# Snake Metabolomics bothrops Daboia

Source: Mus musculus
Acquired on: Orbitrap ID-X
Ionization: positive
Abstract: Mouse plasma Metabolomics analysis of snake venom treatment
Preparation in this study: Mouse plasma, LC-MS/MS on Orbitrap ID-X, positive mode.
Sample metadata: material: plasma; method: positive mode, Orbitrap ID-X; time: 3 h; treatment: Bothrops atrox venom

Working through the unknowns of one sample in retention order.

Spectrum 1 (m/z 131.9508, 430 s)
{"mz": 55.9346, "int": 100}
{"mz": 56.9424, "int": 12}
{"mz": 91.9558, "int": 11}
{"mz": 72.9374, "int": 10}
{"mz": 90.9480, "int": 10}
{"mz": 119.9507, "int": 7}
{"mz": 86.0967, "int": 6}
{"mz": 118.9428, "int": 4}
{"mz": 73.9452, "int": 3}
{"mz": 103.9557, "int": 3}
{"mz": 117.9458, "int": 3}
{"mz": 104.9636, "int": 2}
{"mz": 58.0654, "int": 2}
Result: Likely inorganic or metal-containing ion. Confidence 0.80.

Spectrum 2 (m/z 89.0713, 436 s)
{"mz": 89.0712, "int": 100} "precursor"
{"mz": 72.0446, "int": 53} "C3H6NO+"
{"mz": 60.9579, "int": 14}
{"mz": 56.9424, "int": 10}
{"mz": 53.0137, "int": 7}
{"mz": 72.9373, "int": 6}
{"mz": 55.9347, "int": 5}
{"mz": 70.9419, "int": 4}
Result: C3H9N2O+; most likely C3H8N2O as [M+H]+. No structure assigned. Confidence 0.82.
Structure candidates for C3H8N2O [M+H]+, most likely first: 0.15 1,1-Dimethylurea, CN(C)C(N)=O; 0.08 ethylurea, CCNC(N)=O; 0.06 alaninamide, CC(N)C(N)=O; 0.05 beta-alaninamide, NCCC(N)=O; 0.66 something else

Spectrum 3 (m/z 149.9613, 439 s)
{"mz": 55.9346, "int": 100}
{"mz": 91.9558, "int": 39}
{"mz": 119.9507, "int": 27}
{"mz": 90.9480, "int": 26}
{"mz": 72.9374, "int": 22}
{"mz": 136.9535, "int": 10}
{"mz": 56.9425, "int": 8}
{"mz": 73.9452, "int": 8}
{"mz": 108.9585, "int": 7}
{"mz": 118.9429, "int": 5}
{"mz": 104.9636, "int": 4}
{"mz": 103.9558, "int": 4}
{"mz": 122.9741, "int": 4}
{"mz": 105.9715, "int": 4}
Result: Likely inorganic or metal-containing ion. Confidence 0.80.

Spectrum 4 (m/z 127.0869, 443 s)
{"mz": 84.0810, "int": 100} "C5H10N+"
{"mz": 127.0868, "int": 31} "precursor"
{"mz": 56.0497, "int": 29} "C3H6N+"
{"mz": 113.0191, "int": 10}
{"mz": 99.0035, "int": 9}
{"mz": 57.0701, "int": 8} "C4H9+"
{"mz": 55.0181, "int": 7} "C3H3O+"
{"mz": 97.0080, "int": 7}
{"mz": 116.9665, "int": 5}
{"mz": 53.0389, "int": 5} "C4H5+"
{"mz": 67.0546, "int": 5} "C5H7+"
{"mz": 111.0234, "int": 4}
{"mz": 99.0443, "int": 4}
{"mz": 78.9973, "int": 4}
Result: C6H11N2O+; most likely C6H10N2O as [M+H]+. No structure assigned. Confidence 0.77.
Structure candidates for C6H10N2O [M+H]+, most likely first: 0.14 C=CC1NC(=O)NC1C (in silico); 0.11 4-ethyl-5,6-dihydro-1H-pyrimidin-2-one, CCC1=NC(=O)NCC1; 0.06 5-ethyl-3,4-dihydro-1H-pyrimidin-2-one, CCC1=CNC(=O)NC1; 0.04 5,6-dimethyl-3,4-dihydro-1H-pyrimidin-2-one, CC1=C(C)NC(=O)NC1; 0.03 3,3a,4,5,6,6a-hexahydro-1H-cyclopenta[d]imidazol-2-one, O=C1NC2CCCC2N1; 0.62 something else

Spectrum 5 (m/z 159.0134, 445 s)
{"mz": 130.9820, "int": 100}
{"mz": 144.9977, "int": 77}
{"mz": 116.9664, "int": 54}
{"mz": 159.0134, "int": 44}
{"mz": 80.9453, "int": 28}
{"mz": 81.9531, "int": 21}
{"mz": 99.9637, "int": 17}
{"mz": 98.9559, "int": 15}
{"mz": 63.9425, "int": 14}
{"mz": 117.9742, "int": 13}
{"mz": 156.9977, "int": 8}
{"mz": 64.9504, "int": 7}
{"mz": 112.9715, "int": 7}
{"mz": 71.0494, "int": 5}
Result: Likely inorganic or metal-containing ion. Confidence 0.80.

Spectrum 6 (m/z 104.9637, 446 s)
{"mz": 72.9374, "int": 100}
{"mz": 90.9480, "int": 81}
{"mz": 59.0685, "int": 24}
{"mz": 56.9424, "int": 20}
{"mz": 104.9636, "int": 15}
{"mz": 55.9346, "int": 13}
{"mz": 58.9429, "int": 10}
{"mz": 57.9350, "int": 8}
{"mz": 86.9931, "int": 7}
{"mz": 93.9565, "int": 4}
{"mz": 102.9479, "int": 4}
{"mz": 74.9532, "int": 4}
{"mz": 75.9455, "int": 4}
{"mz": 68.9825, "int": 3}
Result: Likely inorganic or metal-containing ion. Confidence 0.80.

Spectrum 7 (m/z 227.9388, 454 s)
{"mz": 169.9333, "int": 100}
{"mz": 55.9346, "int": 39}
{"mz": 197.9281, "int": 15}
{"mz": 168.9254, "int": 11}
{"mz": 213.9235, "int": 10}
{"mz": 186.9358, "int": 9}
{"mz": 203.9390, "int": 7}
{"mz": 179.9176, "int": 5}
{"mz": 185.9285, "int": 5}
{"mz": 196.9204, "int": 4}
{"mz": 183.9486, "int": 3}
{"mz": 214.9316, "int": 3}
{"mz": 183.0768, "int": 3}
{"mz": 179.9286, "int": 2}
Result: Likely inorganic or metal-containing ion. Confidence 0.80.

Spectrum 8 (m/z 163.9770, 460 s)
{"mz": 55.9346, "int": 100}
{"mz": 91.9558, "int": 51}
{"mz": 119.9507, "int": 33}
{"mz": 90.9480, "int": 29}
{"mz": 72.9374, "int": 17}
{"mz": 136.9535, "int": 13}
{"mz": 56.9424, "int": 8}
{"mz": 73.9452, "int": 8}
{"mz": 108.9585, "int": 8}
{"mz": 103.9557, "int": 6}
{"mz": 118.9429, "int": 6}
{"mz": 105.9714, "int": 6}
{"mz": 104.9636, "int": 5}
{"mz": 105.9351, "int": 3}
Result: Likely inorganic or metal-containing ion. Confidence 0.80.

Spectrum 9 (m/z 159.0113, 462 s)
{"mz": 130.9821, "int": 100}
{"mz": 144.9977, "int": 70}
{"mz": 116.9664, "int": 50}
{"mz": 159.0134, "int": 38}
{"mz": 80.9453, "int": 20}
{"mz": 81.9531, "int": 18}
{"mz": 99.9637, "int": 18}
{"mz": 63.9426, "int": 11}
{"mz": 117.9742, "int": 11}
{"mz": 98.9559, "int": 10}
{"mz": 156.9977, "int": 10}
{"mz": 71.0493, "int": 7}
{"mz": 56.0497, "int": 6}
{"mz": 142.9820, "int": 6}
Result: Likely inorganic or metal-containing ion. Confidence 0.80.

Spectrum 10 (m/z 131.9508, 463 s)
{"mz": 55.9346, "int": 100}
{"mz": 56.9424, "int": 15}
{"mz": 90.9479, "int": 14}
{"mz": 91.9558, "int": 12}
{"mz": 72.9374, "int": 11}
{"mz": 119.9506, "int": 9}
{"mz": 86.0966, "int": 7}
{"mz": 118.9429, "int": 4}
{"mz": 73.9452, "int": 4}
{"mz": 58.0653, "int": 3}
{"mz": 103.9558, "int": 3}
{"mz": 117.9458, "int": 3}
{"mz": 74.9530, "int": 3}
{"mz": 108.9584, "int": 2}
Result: Likely inorganic or metal-containing ion. Confidence 0.80.

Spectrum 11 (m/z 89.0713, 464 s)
{"mz": 89.0711, "int": 100} "precursor"
{"mz": 72.0446, "int": 52} "C3H6NO+"
{"mz": 56.9424, "int": 14}
{"mz": 60.9579, "int": 8}
{"mz": 72.9374, "int": 7}
{"mz": 53.0136, "int": 5}
{"mz": 57.9350, "int": 5}
{"mz": 55.9345, "int": 5}
{"mz": 83.1066, "int": 4}
Result: C3H9N2O+; most likely C3H8N2O as [M+H]+. No structure assigned. Confidence 0.82.
Structure candidates for C3H8N2O [M+H]+, most likely first: 0.15 1,1-Dimethylurea, CN(C)C(N)=O; 0.08 ethylurea, CCNC(N)=O; 0.06 alaninamide, CC(N)C(N)=O; 0.05 beta-alaninamide, NCCC(N)=O; 0.66 something else

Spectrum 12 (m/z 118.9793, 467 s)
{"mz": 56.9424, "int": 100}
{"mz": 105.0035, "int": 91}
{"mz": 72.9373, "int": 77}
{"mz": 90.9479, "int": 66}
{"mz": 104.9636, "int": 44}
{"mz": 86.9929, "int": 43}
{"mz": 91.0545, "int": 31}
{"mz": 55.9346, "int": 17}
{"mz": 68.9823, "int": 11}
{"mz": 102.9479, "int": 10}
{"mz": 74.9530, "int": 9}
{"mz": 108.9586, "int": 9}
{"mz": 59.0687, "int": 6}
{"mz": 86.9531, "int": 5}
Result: Probably not a sample metabolite as such: iron adduct ion, FeC2H7O2+. Confidence 0.97.

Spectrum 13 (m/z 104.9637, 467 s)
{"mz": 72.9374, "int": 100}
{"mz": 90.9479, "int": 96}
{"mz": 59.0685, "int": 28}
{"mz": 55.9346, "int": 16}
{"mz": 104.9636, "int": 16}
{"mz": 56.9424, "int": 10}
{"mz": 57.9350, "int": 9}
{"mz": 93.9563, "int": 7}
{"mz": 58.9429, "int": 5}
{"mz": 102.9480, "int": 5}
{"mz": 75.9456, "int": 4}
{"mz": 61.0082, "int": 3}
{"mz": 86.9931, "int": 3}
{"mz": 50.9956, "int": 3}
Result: Likely inorganic or metal-containing ion. Confidence 0.80.

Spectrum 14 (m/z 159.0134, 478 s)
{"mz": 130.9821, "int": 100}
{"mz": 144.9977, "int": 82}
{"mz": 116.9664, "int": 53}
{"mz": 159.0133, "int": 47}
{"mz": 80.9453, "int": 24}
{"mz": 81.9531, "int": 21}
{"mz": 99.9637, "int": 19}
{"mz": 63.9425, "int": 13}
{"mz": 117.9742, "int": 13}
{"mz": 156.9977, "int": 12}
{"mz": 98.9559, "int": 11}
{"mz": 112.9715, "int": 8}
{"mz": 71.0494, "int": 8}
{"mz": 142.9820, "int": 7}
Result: Likely inorganic or metal-containing ion. Confidence 0.80.

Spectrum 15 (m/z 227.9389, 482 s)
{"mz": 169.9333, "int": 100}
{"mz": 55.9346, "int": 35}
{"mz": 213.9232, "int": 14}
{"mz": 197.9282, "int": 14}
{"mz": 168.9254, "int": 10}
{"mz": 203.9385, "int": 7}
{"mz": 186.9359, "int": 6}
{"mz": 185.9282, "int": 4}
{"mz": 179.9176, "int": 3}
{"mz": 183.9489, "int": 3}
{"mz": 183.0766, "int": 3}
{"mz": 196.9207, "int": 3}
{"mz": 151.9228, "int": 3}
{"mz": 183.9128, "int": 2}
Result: Likely inorganic or metal-containing ion. Confidence 0.80.

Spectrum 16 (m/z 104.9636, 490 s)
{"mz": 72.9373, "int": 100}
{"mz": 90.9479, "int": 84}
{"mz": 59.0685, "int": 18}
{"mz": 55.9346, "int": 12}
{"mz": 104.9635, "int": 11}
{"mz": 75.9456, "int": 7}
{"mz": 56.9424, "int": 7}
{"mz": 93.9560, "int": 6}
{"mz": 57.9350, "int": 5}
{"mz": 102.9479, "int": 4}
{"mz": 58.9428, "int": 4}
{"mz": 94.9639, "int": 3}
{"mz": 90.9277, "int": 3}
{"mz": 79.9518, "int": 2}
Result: Likely inorganic or metal-containing ion. Confidence 0.80.

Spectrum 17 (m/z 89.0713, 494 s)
{"mz": 89.0712, "int": 100} "precursor"
{"mz": 72.0446, "int": 59} "C3H6NO+"
{"mz": 56.9424, "int": 11}
{"mz": 72.9374, "int": 9}
{"mz": 55.9346, "int": 6}
{"mz": 60.9580, "int": 6}
{"mz": 53.0137, "int": 5}
{"mz": 61.0400, "int": 3}
Result: C3H9N2O+; most likely C3H8N2O as [M+H]+. No structure assigned. Confidence 0.82.
Structure candidates for C3H8N2O [M+H]+, most likely first: 0.15 1,1-Dimethylurea, CN(C)C(N)=O; 0.08 ethylurea, CCNC(N)=O; 0.06 alaninamide, CC(N)C(N)=O; 0.05 beta-alaninamide, NCCC(N)=O; 0.66 something else

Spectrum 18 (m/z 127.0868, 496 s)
{"mz": 84.0810, "int": 100} "C5H10N+"
{"mz": 127.0868, "int": 34} "precursor"
{"mz": 56.0497, "int": 30} "C3H6N+"
{"mz": 113.0191, "int": 13}
{"mz": 99.0035, "int": 11}
{"mz": 97.0079, "int": 8}
{"mz": 57.0702, "int": 7} "C4H9+"
{"mz": 67.0545, "int": 6} "C5H7+"
{"mz": 55.0181, "int": 4} "C3H3O+"
{"mz": 116.9665, "int": 4}
{"mz": 55.9346, "int": 4}
{"mz": 53.0388, "int": 4}
{"mz": 99.0443, "int": 4}
{"mz": 85.0510, "int": 3}
Result: C6H11N2O+; most likely C6H10N2O as [M+H]+. No structure assigned. Confidence 0.77.
Structure candidates for C6H10N2O [M+H]+, most likely first: 0.14 C=CC1NC(=O)NC1C (in silico); 0.11 4-ethyl-5,6-dihydro-1H-pyrimidin-2-one, CCC1=NC(=O)NCC1; 0.06 5-ethyl-3,4-dihydro-1H-pyrimidin-2-one, CCC1=CNC(=O)NC1; 0.04 5,6-dimethyl-3,4-dihydro-1H-pyrimidin-2-one, CC1=C(C)NC(=O)NC1; 0.03 3,3a,4,5,6,6a-hexahydro-1H-cyclopenta[d]imidazol-2-one, O=C1NC2CCCC2N1; 0.62 something else

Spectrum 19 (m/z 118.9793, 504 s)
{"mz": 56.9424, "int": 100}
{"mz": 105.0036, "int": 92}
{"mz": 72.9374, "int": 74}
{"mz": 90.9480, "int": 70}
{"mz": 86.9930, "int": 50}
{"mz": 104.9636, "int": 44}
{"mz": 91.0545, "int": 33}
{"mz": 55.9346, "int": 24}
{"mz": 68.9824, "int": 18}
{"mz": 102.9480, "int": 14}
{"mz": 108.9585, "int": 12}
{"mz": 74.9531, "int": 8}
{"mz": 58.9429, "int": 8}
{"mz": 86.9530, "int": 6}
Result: Probably not a sample metabolite as such: iron adduct ion, FeC2H7O2+. Confidence 0.97.

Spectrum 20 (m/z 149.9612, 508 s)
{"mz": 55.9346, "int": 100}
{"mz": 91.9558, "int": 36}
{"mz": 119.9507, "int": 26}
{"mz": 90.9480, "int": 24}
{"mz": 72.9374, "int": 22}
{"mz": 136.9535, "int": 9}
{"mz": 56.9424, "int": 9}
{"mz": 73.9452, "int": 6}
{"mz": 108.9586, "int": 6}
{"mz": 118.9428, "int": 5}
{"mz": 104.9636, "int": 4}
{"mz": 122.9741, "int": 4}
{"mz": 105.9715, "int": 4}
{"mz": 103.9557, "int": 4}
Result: Likely inorganic or metal-containing ion. Confidence 0.80.

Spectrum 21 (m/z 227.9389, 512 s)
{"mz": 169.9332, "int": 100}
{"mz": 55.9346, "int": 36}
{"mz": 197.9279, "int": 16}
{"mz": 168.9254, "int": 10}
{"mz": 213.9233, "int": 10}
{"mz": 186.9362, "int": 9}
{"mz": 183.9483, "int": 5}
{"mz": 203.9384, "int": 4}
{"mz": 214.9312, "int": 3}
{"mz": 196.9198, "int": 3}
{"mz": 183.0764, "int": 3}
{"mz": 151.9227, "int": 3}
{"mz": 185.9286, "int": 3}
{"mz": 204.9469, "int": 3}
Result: Likely inorganic or metal-containing ion. Confidence 0.80.

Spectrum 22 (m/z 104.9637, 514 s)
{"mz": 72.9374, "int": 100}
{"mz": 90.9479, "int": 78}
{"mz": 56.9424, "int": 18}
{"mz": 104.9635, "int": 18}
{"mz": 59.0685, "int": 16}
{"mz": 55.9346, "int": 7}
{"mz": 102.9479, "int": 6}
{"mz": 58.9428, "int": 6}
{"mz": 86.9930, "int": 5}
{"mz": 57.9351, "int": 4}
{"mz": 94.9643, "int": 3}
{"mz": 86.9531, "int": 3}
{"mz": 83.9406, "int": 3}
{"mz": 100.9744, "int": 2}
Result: Likely inorganic or metal-containing ion. Confidence 0.80.

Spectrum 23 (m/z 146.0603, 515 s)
{"mz": 118.0654, "int": 100} "C8H8N+"
{"mz": 91.0545, "int": 79} "C7H7+"
{"mz": 118.9676, "int": 34}
{"mz": 146.0603, "int": 30} "precursor"
{"mz": 117.0576, "int": 22} "C8H7N+•"
{"mz": 59.9305, "int": 12}
{"mz": 60.9383, "int": 11}
{"mz": 128.0497, "int": 9} "C9H6N+"
{"mz": 119.9755, "int": 8}
{"mz": 101.0712, "int": 7}
{"mz": 55.9346, "int": 5}
{"mz": 86.0967, "int": 4}
{"mz": 77.9413, "int": 4}
{"mz": 65.0389, "int": 4}
Result: Composition C9H8NO+; not identified further. This scan alone may not settle the call. Confidence 0.98.

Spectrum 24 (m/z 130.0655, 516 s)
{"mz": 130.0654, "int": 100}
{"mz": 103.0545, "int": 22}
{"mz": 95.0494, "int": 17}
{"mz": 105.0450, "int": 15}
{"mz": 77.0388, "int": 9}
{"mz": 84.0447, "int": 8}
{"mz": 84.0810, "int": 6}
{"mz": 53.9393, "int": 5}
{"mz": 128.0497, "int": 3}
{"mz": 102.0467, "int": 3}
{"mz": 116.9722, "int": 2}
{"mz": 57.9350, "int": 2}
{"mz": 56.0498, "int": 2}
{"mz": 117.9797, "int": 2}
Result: Composition C9H8N+; not identified further. Possibly formed in the source.

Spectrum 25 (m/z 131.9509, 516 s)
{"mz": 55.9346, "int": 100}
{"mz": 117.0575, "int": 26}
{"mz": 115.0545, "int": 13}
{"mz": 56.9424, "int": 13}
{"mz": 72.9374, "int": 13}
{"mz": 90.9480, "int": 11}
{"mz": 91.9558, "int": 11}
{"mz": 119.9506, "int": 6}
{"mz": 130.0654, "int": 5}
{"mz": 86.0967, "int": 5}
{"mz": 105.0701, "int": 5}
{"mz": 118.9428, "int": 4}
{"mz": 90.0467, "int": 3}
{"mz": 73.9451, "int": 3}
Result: Likely inorganic or metal-containing ion. Confidence 0.80.

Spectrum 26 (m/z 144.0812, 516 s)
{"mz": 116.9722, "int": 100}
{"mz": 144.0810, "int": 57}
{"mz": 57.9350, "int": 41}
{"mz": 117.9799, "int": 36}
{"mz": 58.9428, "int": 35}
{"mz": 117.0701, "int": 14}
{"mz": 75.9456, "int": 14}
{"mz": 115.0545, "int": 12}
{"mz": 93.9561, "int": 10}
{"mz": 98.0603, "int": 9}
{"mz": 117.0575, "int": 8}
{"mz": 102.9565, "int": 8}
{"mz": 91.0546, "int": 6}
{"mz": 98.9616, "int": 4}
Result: Ion formula probably C10H10N+. Possibly formed in the source. Much of the strong signal is not assigned to this ion.

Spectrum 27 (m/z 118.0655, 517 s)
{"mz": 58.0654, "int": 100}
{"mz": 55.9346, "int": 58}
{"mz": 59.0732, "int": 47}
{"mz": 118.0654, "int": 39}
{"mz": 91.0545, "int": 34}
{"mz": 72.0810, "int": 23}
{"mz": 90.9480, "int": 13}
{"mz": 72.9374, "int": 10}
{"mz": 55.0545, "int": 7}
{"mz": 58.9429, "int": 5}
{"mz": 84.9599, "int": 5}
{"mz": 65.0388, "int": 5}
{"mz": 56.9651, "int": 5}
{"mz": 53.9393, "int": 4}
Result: Composition C8H8N+; not identified further. Possibly formed in the source.

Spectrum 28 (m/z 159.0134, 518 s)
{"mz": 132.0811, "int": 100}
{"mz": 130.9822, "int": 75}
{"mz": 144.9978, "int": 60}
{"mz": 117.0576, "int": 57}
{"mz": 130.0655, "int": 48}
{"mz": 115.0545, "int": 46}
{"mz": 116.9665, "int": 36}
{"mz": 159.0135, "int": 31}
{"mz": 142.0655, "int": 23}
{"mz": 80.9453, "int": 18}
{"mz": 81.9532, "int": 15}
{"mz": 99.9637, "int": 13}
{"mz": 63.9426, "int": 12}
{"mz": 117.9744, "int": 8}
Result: Likely inorganic or metal-containing ion. This scan alone may not settle the call. Confidence 0.78.

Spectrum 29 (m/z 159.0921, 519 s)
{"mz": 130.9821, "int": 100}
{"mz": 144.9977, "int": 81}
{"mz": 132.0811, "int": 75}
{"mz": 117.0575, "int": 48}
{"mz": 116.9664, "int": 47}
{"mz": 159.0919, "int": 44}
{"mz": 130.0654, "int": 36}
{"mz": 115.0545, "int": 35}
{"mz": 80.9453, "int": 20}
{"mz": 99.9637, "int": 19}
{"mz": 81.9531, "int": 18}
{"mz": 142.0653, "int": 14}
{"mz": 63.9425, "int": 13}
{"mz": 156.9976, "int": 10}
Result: Ion formula probably C10H11N2+. Much of the strong signal is not assigned to this ion.
